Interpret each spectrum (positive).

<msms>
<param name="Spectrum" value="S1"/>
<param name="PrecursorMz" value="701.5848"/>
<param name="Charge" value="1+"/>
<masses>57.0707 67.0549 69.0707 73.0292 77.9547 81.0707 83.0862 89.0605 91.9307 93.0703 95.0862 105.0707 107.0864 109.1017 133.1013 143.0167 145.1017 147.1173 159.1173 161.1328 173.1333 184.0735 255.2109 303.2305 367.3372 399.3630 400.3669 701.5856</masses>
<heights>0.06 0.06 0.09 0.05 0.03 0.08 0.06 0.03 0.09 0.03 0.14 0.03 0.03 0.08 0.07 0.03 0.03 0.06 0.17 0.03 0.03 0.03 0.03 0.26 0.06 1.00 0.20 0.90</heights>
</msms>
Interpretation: Tentative composition C46H78NaO3+. (p = 0.52). Retention 1002 s.
Annotated peaks: 57.0707 = C4H9+ | 67.0549 = C5H7+ | 69.0707 = C5H9+ | 73.0292 = C3H5O2+ | 81.0707 = C6H9+ | 83.0862 = C6H11+ | 95.0862 = C7H11+ | 109.1017 = C8H13+ | 133.1013 = C10H13+ | 147.1173 = C11H15+ | 159.1173 = C12H15+ | 303.2305 = C18H32NaO2+ | 701.5856 = C46H78NaO3+ precursor

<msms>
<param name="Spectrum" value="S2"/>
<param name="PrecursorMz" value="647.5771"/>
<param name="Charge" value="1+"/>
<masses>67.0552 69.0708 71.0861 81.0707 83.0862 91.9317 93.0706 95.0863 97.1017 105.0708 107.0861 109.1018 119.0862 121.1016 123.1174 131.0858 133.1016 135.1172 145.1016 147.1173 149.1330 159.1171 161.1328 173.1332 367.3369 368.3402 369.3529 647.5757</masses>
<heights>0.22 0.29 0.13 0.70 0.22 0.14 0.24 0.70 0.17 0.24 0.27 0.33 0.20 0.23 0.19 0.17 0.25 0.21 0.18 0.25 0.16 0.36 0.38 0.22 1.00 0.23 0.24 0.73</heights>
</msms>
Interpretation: A weak lead: CE 18:3, C45H74O2, [M+H]+. (p = 0.52). Retention 1001 s.
Annotated peaks: 67.0552 = C5H7+ | 69.0708 = C5H9+ | 71.0861 = C5H11+ | 81.0707 = C6H9+ | 83.0862 = C6H11+ | 93.0706 = C7H9+ | 95.0863 = C7H11+ | 97.1017 = C7H13+ | 105.0708 = C8H9+ | 107.0861 = C8H11+ | 109.1018 = C8H13+ | 119.0862 = C9H11+ | 121.1016 = C9H13+ | 123.1174 = C9H15+ | 131.0858 = C10H11+ | 133.1016 = C10H13+ | 135.1172 = C10H15+ | 145.1016 = C11H13+ | 147.1173 = C11H15+ | 149.1330 = C11H17+ | 159.1171 = C12H15+ | 161.1328 = C12H17+ | 173.1332 = C13H17+ | 367.3369 = C27H43+ | 369.3529 = C27H45+ | 647.5757 = C45H75O2+ precursor

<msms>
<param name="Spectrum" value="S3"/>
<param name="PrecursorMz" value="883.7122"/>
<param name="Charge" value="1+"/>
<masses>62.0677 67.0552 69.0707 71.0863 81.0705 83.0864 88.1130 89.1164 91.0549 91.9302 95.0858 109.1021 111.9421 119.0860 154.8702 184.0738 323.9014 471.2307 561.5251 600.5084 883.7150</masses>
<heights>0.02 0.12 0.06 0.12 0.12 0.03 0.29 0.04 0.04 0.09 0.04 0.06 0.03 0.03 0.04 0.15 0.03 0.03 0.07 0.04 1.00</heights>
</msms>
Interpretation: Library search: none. Formula: undetermined. Small ions: 119.0860 C9H11+, 109.1021 C8H13+, 95.0858 C7H11+, 91.0549 C7H7+, 88.1130 C5H14N+, 83.0864 C6H11+, 81.0705 C6H9+, 71.0863 C5H11+, 69.0707 C5H9+, 67.0552 C5H7+. Retention 999 s.

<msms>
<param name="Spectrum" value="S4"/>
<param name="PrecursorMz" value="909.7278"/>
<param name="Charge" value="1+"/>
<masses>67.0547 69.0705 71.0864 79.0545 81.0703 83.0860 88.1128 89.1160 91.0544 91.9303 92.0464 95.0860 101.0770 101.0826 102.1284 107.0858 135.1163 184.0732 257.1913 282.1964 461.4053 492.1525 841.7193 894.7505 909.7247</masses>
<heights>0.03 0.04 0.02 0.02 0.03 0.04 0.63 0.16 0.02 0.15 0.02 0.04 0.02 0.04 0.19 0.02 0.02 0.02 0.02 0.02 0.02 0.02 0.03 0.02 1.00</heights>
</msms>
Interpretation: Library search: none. Formula: undetermined. Small ions: 102.1284 C6H16N+, 95.0860 C7H11+, 88.1128 C5H14N+, 83.0860 C6H11+, 81.0703 C6H9+, 69.0705 C5H9+, 67.0547 C5H7+. Retention 999 s.

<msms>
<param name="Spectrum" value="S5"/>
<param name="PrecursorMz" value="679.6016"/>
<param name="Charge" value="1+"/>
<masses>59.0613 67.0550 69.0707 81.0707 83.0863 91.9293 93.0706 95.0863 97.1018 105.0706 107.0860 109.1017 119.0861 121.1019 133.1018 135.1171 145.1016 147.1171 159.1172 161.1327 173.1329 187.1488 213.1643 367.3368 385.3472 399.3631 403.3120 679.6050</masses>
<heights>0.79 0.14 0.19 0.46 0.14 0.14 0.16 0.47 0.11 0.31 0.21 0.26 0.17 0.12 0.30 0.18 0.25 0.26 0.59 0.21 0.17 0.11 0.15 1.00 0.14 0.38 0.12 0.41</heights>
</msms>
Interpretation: Tentative composition C46H79O3+. This ion alone may not settle the call. (p = 0.89). Retention 1002 s.
Annotated peaks: 67.0550 = C5H7+ | 69.0707 = C5H9+ | 81.0707 = C6H9+ | 83.0863 = C6H11+ | 93.0706 = C7H9+ | 95.0863 = C7H11+ | 97.1018 = C7H13+ | 105.0706 = C8H9+ | 107.0860 = C8H11+ | 109.1017 = C8H13+ | 119.0861 = C9H11+ | 121.1019 = C9H13+ | 133.1018 = C10H13+ | 135.1171 = C10H15+ | 145.1016 = C11H13+ | 147.1171 = C11H15+ | 159.1172 = C12H15+ | 161.1327 = C12H17+ | 173.1329 = C13H17+ | 187.1488 = C14H19+ | 213.1643 = C16H21+ | 367.3368 = C27H43+ | 385.3472 = C27H45O+ | 399.3631 = C28H47O+ | 679.6050 = C46H79O3+ precursor

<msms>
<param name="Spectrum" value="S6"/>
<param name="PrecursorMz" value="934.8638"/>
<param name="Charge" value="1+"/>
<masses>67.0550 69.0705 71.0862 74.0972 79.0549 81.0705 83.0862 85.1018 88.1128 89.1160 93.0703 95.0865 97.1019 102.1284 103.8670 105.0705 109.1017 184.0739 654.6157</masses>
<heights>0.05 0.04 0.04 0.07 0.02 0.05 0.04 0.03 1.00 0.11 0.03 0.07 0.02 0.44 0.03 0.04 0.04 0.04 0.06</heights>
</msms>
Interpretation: Tentative composition C59H114NO6+. The selected precursor is its M+2 isotope peak. (p = 0.56). Retention 1002 s.

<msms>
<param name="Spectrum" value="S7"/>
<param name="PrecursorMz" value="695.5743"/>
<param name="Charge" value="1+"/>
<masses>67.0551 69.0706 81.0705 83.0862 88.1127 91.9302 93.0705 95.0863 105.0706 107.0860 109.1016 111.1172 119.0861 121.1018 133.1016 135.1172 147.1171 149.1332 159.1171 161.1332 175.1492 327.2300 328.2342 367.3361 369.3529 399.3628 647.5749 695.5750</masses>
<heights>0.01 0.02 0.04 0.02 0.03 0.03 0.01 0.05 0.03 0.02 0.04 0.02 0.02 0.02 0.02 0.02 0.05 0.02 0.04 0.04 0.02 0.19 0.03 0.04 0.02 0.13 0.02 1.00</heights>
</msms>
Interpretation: A weak lead: CE 20:4, C47H76O2, [M+Na]+. (p = 0.63). Retention 1002 s.
Annotated peaks: 67.0551 = C5H7+ | 69.0706 = C5H9+ | 81.0705 = C6H9+ | 83.0862 = C6H11+ | 93.0705 = C7H9+ | 95.0863 = C7H11+ | 105.0706 = C8H9+ | 107.0860 = C8H11+ | 109.1016 = C8H13+ | 111.1172 = C8H15+ | 119.0861 = C9H11+ | 121.1018 = C9H13+ | 133.1016 = C10H13+ | 135.1172 = C10H15+ | 147.1171 = C11H15+ | 149.1332 = C11H17+ | 159.1171 = C12H15+ | 161.1332 = C12H17+ | 175.1492 = C13H19+ | 327.2300 = C20H32NaO2+ | 695.5750 = C47H76NaO2+ precursor

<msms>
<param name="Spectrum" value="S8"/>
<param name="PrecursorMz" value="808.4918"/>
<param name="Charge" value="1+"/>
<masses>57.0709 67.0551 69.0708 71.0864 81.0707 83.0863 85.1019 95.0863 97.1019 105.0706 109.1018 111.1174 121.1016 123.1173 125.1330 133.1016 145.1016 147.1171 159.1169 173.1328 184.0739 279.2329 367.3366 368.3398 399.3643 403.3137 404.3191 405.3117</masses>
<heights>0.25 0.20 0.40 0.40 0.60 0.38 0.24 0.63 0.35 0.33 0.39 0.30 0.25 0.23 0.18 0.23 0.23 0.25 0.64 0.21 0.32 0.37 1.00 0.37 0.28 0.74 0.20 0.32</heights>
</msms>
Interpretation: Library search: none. Formula: undetermined. Small ions: 145.1016 C11H13+, 133.1016 C10H13+, 125.1330 C9H17+, 123.1173 C9H15+, 121.1016 C9H13+, 111.1174 C8H15+, 109.1018 C8H13+, 105.0706 C8H9+, 97.1019 C7H13+, 95.0863 C7H11+, 85.1019 C6H13+, 83.0863 C6H11+, 81.0707 C6H9+, 71.0864 C5H11+, 69.0708 C5H9+, 67.0551 C5H7+, 57.0709 C4H9+. Retention 1001 s.

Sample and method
Organism: Homo sapiens
Acquired on: Q-Exactive
Preparation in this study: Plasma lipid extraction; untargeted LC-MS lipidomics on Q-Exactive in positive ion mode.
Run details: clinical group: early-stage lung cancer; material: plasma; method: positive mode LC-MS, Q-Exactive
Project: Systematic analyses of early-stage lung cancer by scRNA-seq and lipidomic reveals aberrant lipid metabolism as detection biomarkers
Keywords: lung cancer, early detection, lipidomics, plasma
